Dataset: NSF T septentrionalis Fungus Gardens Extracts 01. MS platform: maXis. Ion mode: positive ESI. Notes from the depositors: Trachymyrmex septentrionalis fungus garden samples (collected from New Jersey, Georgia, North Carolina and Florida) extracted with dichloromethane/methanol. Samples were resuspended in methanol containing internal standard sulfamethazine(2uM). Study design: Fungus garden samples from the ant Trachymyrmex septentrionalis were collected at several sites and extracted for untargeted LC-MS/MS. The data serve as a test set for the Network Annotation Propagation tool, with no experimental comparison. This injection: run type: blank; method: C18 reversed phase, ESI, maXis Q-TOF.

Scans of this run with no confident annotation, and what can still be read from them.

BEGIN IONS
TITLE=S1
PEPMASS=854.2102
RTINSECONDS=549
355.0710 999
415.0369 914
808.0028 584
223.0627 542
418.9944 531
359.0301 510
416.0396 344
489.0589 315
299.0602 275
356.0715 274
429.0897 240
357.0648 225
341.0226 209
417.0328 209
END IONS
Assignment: Reads as siloxane background ion.

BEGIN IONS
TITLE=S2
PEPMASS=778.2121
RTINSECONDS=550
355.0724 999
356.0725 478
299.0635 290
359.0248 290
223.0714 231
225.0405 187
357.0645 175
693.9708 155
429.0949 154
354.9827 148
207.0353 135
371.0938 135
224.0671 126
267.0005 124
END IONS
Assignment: Reads as siloxane background ion. A better scan would help confirm this.

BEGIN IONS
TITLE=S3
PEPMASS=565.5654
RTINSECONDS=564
282.2799 999 C18H36NO+
310.3112 838 C20H40NO+
283.2850 360
311.3135 168
299.3034 118
309.3259 117 C20H41N2+
327.3347 115
225.0421 65
284.2961 63
321.1966 52
312.3316 51
281.2913 46
300.3114 45
226.0399 41
END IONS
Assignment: [M+H]+ of C36H72N2O2; probably N-[2-(hexadecanoylamino)ethyl]octadecanamide, CCCCCCCCCCCCCCCCCC(=O)NCCNC(=O)CCCCCCCCCCCCCCC or a near isomer. Class: Fatty Acyls. A better scan would help confirm this.
Ranked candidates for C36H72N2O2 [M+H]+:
  N-[2-(hexadecanoylamino)ethyl]octadecanamide, CCCCCCCCCCCCCCCCCC(=O)NCCNC(=O)CCCCCCCCCCCCCCC 73%
  something else 27%

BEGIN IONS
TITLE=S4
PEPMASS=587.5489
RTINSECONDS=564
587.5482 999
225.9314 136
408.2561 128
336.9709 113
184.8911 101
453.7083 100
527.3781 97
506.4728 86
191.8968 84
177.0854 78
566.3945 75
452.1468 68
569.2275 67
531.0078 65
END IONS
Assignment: Ion formula C36H72N2NaO2+; adduct and structure open. Another ion of the same compound would help confirm this.

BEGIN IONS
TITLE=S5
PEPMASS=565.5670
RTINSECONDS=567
310.3107 999 C20H40NO+
282.2785 794 C18H36NO+
311.3153 203
281.2976 152
299.3042 146 C18H39N2O+
283.2807 116
327.3360 99 C20H43N2O+
309.3250 71 C20H41N2+
328.3360 58
311.0980 33
312.3164 31
565.5720 30 C36H73N2O2+ (precursor)
213.0738 24
283.3434 23
END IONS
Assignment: [M+H]+ of C36H72N2O2; probably N-[2-(hexadecanoylamino)ethyl]octadecanamide, CCCCCCCCCCCCCCCCCC(=O)NCCNC(=O)CCCCCCCCCCCCCCC or a near isomer. Class: Fatty Acyls. A better scan would help confirm this.
Ranked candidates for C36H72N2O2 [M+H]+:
  N-[2-(hexadecanoylamino)ethyl]octadecanamide, CCCCCCCCCCCCCCCCCC(=O)NCCNC(=O)CCCCCCCCCCCCCCC 73%
  something else 27%

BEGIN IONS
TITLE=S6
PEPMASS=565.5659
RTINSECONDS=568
282.2785 999 C18H36NO+
310.3114 864 C20H40NO+
311.3140 266
309.3262 219 C20H41N2+
283.2831 176
281.2940 173 C18H37N2+
299.3024 142
300.3072 67
327.3455 53
328.3418 38
299.0583 31
400.2018 28
285.0103 23
312.3135 21
END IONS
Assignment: [M+H]+ of C36H72N2O2; probably N-[2-(hexadecanoylamino)ethyl]octadecanamide, CCCCCCCCCCCCCCCCCC(=O)NCCNC(=O)CCCCCCCCCCCCCCC or a near isomer. Class: Fatty Acyls. A better scan would help confirm this.
Ranked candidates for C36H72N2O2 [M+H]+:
  N-[2-(hexadecanoylamino)ethyl]octadecanamide, CCCCCCCCCCCCCCCCCC(=O)NCCNC(=O)CCCCCCCCCCCCCCC 73%
  something else 27%

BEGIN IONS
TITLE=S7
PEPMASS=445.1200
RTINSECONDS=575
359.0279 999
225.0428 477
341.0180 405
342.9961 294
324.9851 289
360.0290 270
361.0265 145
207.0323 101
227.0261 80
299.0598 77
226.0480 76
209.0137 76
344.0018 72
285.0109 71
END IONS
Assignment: Reads as siloxane background ion.

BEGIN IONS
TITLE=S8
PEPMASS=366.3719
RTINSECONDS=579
284.2940 999 C18H38NO+
366.3754 138 C24H48NO+ (precursor)
285.2995 112
199.9647 48
277.1810 36
216.0985 32
249.1153 31
364.3590 29
254.1919 27
177.0375 26
295.0944 22
326.9971 22
END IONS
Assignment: Ion C24H48NO+, likely [M+H]+ of C24H47NO; structure open. A better scan would help confirm this.
Ranked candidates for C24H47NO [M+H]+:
  N-cyclohexyloctadecanamide, CCCCCCCCCCCCCCCCCC(=O)NC1CCCCC1 43%
  something else 57%

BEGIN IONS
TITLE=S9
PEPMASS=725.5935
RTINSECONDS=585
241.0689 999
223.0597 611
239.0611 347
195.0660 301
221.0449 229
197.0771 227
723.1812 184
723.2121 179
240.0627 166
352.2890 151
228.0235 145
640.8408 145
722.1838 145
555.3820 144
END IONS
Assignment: Tentative composition C43H81O8+. Another ion of the same compound would help confirm this. Some main peaks are unassigned, so the spectrum may be mixed.

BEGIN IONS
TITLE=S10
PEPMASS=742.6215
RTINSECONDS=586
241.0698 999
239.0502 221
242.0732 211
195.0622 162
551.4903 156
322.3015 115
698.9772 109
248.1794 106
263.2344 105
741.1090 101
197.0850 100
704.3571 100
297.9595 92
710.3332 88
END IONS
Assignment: Tentative composition C43H84NO8+. A better scan would help confirm this.

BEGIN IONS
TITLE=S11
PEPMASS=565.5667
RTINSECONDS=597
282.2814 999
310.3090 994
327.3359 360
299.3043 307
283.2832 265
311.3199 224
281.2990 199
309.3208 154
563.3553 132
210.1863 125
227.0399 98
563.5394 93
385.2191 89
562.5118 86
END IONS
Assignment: Tentative composition C36H73N2O2+. The call may need more than this one scan.

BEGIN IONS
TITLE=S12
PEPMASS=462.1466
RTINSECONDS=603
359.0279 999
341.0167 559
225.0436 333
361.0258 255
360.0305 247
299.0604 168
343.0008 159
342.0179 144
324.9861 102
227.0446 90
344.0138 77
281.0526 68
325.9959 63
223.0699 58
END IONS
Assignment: Reads as siloxane background ion.

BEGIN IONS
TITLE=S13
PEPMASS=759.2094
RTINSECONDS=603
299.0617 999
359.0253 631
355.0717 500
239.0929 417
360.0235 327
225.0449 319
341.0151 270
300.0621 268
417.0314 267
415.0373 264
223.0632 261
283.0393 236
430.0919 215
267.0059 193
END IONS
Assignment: Reads as siloxane background ion.

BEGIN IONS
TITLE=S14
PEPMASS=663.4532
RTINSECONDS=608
495.2676 999 C30H40O4P+
551.3284 600 C34H48O4P+
496.2670 523
439.2028 272 C26H32O4P+
607.3912 216 C38H56O4P+
552.3265 201
608.3922 140
204.0891 92
269.2468 87
253.2607 84
553.3210 83
440.2040 76
661.4478 75
524.4922 74
END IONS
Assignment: [M+H]+ of C42H63O4P; probably Tris(2,4-di-tert-butylphenyl)phosphate, CC(C)(C)c1ccc(OP(=O)(Oc2ccc(C(C)(C)C)cc2C(C)(C)C)Oc2ccc(C(C)(C)C)cc2C(C)(C)C)c(C(C)(C)C)c1 or a near isomer. Class: Organic phosphoric acids and derivatives.
Ranked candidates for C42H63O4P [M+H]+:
  Tris(2,4-di-tert-butylphenyl)phosphate, CC(C)(C)c1ccc(OP(=O)(Oc2ccc(C(C)(C)C)cc2C(C)(C)C)Oc2ccc(C(C)(C)C)cc2C(C)(C)C)c(C(C)(C)C)c1 40%
  something else 60%

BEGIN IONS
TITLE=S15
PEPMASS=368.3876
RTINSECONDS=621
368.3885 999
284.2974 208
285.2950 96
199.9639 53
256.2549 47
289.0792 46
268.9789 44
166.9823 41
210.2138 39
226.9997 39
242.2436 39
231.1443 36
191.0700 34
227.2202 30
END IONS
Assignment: Tentative composition C24H50NO+. A better scan would help confirm this.
